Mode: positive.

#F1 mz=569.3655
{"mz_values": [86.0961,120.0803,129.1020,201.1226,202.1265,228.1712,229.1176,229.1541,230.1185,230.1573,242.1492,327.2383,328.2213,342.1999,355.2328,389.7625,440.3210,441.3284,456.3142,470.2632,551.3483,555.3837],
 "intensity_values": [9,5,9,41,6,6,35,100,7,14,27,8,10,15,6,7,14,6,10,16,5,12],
 "annotation": ["C5H12N+","C8H10N+","C6H13N2O+","C9H17N2O3+","","","C10H17N2O4+","C11H21N2O3+","","","C11H20N3O3+","C16H31N4O3+","C16H30N3O4+","","C17H31N4O4+","","C22H42N5O4+","","","","",""]}
Result: Ion formula probably C27H49N6O7+. This scan alone may not settle the call. RT 4.7 min.

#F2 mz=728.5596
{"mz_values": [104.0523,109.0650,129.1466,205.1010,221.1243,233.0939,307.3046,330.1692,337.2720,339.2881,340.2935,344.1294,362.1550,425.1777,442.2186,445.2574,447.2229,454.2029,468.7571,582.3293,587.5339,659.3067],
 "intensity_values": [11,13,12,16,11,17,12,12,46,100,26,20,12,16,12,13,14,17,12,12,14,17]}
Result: Ion formula probably C41H79NO7P+. This scan alone may not settle the call. RT 5.9 min.

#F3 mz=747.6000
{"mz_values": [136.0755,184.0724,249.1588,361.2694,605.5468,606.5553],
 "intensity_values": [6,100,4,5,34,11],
 "annotation": ["C8H10NO+","","C14H21N2O2+","","C39H73O4+","C35H77NO4P+"]}
Result: Ion formula probably C41H84N2O7P+. RT 6.3 min.

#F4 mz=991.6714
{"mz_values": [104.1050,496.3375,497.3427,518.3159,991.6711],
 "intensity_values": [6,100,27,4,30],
 "annotation": ["","C24H51NO7P+","","","precursor"]}
Result: Ion formula probably C48H101N2O14P2+. Likely class: Glycerophospholipids. RT 6.8 min.

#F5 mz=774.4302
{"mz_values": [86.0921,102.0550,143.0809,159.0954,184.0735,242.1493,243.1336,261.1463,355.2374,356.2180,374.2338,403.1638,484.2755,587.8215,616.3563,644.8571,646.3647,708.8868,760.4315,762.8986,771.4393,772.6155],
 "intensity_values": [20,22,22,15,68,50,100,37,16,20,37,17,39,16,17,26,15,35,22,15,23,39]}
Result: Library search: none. No confident formula. Fragments with one fitting formula: 143.0809 C6H11N2O2+, 102.0550 C4H8NO2+. RT 5.6 min.

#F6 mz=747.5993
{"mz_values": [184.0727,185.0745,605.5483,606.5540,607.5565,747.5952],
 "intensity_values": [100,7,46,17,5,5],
 "annotation": ["","","C39H73O4+","","","precursor"]}
Result: Ion formula probably C41H84N2O7P+. This scan alone may not settle the call. RT 6.3 min.

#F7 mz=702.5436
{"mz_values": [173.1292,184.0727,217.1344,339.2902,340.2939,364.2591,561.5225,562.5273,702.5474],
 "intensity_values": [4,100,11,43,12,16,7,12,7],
 "annotation": ["","","","C24H37N+•","","C18H39NO4P+","C37H69O3+","","precursor"]}
Result: Ion formula probably C39H77NO7P+. This scan alone may not settle the call. RT 5.6 min.

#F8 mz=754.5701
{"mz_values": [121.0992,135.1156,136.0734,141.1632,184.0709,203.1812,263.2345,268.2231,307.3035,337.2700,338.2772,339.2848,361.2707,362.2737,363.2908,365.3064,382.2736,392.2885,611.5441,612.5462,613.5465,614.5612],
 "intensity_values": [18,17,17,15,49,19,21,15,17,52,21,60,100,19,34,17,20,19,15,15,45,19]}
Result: Ion formula probably C43H81NO7P+. This scan alone may not settle the call. RT 6.7 min.

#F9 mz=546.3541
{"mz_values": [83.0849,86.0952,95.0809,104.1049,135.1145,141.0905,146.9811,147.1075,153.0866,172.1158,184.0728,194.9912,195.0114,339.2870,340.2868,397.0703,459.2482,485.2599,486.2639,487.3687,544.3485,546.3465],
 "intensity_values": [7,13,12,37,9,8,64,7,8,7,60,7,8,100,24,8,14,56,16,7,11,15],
 "annotation": ["C6H11+","C5H12N+","","","","C8H13O2+","","","","","","","","C21H39O3+","","","C23H40O7P+","","","","",""]}
Result: Likely formula C28H52NO7P ([M+H]+, ion C28H53NO7P+). Likely class: Glycerophospholipids. RT 6.9 min.

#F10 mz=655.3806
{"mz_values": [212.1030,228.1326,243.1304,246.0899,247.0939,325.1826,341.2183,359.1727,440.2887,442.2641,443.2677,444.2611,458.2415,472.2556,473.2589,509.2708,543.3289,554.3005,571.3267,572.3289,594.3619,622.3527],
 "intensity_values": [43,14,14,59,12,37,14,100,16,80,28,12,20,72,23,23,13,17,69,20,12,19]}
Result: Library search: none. No confident formula. RT 4.9 min.

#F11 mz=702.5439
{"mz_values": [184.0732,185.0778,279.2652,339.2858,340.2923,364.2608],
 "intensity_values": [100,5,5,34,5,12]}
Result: The ion is C39H77NO7P+. Likely class: Glycerophospholipids. This scan alone may not settle the call. RT 5.9 min.

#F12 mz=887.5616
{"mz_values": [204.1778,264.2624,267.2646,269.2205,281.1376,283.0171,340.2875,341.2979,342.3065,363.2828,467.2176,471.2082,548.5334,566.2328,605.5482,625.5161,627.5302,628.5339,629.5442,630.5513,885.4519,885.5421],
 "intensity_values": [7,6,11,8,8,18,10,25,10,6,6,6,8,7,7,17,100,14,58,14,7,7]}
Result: Ion formula probably C47H84O13P+. This scan alone may not settle the call. RT 6.5 min.

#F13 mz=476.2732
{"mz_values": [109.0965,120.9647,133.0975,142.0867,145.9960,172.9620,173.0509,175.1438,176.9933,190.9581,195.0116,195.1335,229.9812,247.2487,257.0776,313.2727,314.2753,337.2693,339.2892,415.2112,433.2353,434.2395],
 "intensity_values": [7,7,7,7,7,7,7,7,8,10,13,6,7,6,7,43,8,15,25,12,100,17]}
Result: The ion is C21H44NNaO7P+. RT 6.7 min.

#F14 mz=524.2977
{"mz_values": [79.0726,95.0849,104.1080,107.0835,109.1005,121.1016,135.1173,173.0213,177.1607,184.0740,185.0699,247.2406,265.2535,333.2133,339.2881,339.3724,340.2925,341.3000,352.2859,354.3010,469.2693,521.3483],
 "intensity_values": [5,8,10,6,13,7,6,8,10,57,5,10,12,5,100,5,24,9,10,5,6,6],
 "annotation": ["","C7H11+","","","C8H13+","C9H13+","","","","","","C18H31+","","","C21H39O3+","","","","","","",""]}
Result: Likely formula C24H46NO9P ([M+H]+, ion C24H47NO9P+). Likely class: Glycerophospholipids. This scan alone may not settle the call. RT 6.7 min.

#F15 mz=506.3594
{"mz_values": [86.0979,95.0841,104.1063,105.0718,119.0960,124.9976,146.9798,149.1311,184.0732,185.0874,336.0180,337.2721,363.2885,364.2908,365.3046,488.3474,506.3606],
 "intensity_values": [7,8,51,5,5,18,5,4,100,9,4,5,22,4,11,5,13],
 "annotation": ["","","C5H14NO+","","","","","C11H17+","","","","C21H37O3+","C23H39O3+","","C23H41O3+","C26H51NO5P+","precursor"]}
Result: Tentatively the lipid LPC O-18:2 (C26H52NO6P, [M+H]+). RT 6.7 min.

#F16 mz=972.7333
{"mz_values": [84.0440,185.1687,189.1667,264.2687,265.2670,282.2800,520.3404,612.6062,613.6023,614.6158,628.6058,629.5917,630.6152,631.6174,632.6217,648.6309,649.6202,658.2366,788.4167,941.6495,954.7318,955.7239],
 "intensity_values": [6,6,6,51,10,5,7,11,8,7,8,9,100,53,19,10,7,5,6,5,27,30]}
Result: The ion is C54H102NO13+. This scan alone may not settle the call. RT 6.6 min.

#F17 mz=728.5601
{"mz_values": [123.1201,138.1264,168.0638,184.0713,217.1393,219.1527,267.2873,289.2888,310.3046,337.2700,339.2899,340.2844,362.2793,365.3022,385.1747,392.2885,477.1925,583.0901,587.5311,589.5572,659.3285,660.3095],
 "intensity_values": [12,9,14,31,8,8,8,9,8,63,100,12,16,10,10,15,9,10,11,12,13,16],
 "annotation": ["","C9H16N+","","","","","","C21H37+","","","C24H37N+•","C20H38NO3+","C19H41NO3P+","","C19H30O6P+","","","","","","",""]}
Result: Ion formula probably C41H79NO7P+. Likely class: Glycerophospholipids. This scan alone may not settle the call. RT 5.9 min.

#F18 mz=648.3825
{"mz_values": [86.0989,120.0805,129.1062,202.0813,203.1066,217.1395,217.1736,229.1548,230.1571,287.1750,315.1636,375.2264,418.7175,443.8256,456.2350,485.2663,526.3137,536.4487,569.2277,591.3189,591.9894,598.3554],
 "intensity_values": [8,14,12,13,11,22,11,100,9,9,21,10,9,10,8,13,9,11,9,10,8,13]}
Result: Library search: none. No confident formula. Fragments with one fitting formula: 120.0805 C8H10N+. RT 5.3 min.

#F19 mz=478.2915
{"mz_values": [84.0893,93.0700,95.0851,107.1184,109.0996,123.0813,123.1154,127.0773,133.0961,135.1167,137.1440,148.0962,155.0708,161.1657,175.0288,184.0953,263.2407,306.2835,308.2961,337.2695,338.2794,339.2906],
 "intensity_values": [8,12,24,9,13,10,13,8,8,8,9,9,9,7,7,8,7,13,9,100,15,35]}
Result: The ion is C23H45NO7P+. RT 6.1 min.

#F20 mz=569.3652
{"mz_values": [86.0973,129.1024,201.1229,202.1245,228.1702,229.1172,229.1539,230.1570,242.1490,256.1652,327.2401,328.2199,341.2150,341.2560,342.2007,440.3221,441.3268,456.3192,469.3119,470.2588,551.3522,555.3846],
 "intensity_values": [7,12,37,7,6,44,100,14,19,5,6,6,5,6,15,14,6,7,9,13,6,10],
 "annotation": ["","C6H13N2O+","C9H17N2O3+","","C11H22N3O2+","C10H17N2O4+","C11H21N2O3+","","C11H20N3O3+","C12H22N3O3+","","","","","C16H28N3O5+","C22H42N5O4+","","","C22H41N6O5+","C21H36N5O7+","C27H47N6O6+",""]}
Result: Ion formula probably C27H49N6O7+. This scan alone may not settle the call. RT 4.7 min.

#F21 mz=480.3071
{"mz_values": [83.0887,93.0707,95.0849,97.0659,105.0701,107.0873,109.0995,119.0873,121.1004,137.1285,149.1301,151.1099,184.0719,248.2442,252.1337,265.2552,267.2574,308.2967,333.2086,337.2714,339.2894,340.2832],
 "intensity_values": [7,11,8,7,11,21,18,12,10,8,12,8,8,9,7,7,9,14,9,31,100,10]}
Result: The ion is C23H47NO7P+. RT 6.3 min.

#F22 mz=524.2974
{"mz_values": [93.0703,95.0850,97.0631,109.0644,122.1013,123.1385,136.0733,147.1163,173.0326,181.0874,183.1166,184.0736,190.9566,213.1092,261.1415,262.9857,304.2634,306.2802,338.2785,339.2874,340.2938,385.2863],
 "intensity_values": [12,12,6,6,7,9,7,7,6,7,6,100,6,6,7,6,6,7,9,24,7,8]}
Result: Ion formula probably C24H47NO9P+. RT 6.4 min.

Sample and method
Sample origin: Homo sapiens
MS platform: maXis
Preparation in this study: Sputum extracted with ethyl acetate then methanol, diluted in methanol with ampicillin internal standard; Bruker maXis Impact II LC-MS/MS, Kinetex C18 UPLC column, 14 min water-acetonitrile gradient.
Run details: extract: ethyl acetate and methanol; material: sputum; method: Bruker maXis Impact II, C18 reversed-phase LC-MS/MS; clinical group: cystic fibrosis
Title: Longitudinal CF Sputum Samples
Keywords: Cystic Fibrosis
